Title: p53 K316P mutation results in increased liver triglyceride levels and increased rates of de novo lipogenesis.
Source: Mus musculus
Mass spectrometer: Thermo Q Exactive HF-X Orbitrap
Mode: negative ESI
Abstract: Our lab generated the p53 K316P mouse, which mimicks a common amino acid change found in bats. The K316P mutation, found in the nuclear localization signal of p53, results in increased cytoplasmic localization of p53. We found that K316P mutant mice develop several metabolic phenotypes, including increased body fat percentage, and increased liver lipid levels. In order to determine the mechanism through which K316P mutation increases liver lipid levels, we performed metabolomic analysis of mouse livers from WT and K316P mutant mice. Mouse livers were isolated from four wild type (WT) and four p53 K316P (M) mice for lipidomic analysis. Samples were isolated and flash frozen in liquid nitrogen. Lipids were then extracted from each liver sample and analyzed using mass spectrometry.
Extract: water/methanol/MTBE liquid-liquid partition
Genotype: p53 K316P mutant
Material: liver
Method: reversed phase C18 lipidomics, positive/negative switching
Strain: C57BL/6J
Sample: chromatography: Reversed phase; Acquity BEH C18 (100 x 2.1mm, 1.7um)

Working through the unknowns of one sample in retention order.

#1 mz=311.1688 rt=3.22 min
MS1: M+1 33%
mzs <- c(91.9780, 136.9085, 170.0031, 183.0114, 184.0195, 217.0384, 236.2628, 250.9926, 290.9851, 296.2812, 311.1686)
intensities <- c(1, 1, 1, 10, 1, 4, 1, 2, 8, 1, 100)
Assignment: C17H27O3S-; most likely C17H28O3S as [M-H]-. No structure assigned.

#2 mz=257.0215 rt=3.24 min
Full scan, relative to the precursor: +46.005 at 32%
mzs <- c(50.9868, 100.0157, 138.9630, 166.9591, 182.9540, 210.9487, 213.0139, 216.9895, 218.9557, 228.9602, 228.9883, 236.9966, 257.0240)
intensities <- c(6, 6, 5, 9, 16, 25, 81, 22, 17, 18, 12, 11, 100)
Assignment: Reads as nickel adduct ion (NiC6H16N2O3Cl-). Confidence 0.73.

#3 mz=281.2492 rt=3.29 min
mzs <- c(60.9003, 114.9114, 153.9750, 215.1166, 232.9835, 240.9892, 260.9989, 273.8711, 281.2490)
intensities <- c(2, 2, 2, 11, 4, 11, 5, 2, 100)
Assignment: Best ion formula, uncertain: C18H33O2-.

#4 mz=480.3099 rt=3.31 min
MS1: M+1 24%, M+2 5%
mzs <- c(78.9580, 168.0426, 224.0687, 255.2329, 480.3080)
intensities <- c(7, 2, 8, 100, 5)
assignment <- c(NA, NA, NA, "C16H31O2-", "C23H47NO7P- precursor")
Assignment: C23H47NO7P-; most likely C23H48NO7P as [M-H]-. No structure assigned. Class: Glycerophospholipids. Confidence 0.99.
Possible structures for C23H48NO7P [M-H]- (probability): CCCCCCCCCCCCCCCC(=O)OCC(O)COP(=O)(O)OCCN(C)C 30% | something else 70%

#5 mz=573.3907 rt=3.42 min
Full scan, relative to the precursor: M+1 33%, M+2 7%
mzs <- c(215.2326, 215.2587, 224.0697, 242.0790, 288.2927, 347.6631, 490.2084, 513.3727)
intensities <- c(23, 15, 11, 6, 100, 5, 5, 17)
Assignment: Mass differences fit C2H4O2 to 513.3727. Ranked ion formulas (unconfirmed): C33H53N2O6- 0.24. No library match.

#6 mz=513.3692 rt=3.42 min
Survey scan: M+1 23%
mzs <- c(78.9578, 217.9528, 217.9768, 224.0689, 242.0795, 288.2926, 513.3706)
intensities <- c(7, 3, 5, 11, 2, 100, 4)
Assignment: Ranked ion formulas (unconfirmed): C23H53N4O6S- 0.49. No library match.

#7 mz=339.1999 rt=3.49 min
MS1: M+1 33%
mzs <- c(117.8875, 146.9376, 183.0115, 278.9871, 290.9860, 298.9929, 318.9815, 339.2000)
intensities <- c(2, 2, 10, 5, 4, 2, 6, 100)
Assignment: C19H31O3S-; most likely C19H32O3S as [M-H]-. No structure assigned.

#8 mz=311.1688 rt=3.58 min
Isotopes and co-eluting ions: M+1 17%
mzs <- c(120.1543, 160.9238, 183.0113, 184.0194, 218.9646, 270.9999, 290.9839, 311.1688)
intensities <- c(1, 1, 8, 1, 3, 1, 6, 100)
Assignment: C17H27O3S-; most likely C17H28O3S as [M-H]-. No structure assigned.
